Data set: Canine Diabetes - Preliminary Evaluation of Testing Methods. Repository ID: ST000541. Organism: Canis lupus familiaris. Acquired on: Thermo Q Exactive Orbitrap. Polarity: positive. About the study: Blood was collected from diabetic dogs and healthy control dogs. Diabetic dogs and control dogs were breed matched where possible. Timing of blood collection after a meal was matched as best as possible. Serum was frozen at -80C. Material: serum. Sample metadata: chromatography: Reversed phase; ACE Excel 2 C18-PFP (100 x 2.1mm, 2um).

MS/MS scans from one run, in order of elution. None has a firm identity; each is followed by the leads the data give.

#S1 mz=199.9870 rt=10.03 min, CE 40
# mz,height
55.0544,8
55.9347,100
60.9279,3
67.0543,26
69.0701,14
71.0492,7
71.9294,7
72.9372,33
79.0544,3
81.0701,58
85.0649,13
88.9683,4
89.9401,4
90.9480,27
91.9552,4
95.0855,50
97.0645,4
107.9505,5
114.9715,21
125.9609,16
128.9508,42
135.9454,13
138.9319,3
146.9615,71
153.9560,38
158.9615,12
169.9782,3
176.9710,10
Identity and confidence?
Likely iron adduct ion: FeC5H8N2O3+. The spectrum may be mixed.

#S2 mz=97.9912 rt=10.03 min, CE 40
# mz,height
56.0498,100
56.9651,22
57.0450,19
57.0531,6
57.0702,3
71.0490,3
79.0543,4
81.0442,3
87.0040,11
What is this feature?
Not annotated. The spectrum may be mixed.

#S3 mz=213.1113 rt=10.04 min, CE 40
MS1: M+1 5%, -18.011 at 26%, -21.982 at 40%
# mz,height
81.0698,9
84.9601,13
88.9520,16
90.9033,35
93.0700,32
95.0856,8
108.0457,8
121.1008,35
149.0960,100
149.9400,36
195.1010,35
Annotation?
Mass differences fit H2O to 195.1010, CH2O2 + H2O to 149.0960.

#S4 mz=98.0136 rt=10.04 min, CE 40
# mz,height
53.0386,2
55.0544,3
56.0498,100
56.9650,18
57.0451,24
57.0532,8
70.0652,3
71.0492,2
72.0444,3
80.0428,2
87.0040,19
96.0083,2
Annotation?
Unassigned. The spectrum may be mixed.

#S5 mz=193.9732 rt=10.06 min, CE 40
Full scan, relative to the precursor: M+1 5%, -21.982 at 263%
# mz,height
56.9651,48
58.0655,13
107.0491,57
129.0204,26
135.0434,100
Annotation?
Unassigned.

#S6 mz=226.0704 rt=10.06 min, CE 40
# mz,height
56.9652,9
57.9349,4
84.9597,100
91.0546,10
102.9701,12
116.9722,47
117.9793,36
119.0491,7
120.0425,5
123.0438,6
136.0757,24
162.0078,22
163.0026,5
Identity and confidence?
Unknown. The spectrum may be mixed.

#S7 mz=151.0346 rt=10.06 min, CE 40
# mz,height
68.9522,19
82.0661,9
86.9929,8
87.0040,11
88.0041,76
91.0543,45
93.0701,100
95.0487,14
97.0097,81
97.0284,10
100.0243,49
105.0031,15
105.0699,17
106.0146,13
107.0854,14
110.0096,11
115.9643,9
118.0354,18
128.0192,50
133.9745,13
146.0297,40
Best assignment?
Likely magnesium adduct ion: MgC5H7N2O2+. A better scan would help confirm this. The spectrum may be mixed.

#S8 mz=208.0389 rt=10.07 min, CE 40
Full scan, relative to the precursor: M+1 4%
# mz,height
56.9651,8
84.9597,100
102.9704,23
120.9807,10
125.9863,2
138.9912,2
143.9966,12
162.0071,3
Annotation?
Reads as inorganic or metal-containing ion.

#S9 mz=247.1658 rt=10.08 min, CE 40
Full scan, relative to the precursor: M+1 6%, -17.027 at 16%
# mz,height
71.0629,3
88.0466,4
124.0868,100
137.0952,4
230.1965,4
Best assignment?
Composition C12H19N6+; not identified further. A better scan would help confirm this.
Assigned peaks: 124.0868 C6H10N3+

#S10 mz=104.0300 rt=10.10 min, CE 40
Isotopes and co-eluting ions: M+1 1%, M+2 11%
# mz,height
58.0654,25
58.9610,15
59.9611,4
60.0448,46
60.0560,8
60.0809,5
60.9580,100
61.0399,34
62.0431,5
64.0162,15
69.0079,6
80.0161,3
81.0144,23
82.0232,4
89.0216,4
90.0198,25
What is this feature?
Unknown.

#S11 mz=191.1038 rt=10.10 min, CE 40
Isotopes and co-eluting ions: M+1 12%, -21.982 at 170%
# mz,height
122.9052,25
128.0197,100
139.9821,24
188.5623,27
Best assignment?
Composition C10H16NaO2+; not identified further. This ion alone may not settle the call. Much of the strong signal is not assigned to this ion.

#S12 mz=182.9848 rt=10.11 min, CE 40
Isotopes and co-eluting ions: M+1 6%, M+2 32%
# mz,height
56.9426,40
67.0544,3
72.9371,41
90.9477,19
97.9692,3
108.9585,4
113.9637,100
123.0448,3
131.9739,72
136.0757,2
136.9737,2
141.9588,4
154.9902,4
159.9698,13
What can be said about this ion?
Reads as inorganic or metal-containing ion.

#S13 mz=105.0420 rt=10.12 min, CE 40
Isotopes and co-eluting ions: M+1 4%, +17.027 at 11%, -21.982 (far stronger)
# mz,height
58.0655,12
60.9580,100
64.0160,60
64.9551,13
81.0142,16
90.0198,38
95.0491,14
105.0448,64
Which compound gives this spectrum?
Unknown.

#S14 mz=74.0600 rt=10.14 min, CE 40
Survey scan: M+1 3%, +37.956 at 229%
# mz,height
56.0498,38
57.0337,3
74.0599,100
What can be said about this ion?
Tentatively Aminoacetone, CC(=O)CN (C3H7NO, [M+H]+).
Ranked candidates for C3H7NO [M+H]+: Aminoacetone, CC(=O)CN: 0.52; none of these: 0.48
Assigned peaks: 56.0498 C3H6N+ (H2O lost); 57.0337 C3H5O+ (NH3 lost); 74.0599 precursor

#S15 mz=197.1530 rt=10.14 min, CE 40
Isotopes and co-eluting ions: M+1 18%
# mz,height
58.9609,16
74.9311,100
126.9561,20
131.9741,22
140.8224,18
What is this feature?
Best ion formula, uncertain: C12H21O2+. Much of the strong signal is not assigned to this ion.

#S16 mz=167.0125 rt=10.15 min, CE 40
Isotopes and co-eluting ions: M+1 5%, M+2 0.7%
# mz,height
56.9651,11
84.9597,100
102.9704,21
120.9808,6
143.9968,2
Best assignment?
Reads as inorganic or metal-containing ion.

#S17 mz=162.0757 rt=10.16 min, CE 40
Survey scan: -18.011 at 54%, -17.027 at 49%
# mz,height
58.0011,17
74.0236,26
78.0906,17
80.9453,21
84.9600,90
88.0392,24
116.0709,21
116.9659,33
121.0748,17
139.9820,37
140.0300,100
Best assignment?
Ion C6H12NO4+, likely [M+H]+ of C6H11NO4; structure open. Much of the strong signal is not assigned to this ion.

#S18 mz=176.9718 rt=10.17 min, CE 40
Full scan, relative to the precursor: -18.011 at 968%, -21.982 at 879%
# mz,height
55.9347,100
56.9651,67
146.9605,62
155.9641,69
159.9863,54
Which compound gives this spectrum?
Reads as inorganic or metal-containing ion.

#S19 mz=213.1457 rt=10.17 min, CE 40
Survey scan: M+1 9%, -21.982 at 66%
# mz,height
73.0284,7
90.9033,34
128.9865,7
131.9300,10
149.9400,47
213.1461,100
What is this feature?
Composition C10H22NaO3+; not identified further. This ion alone may not settle the call.
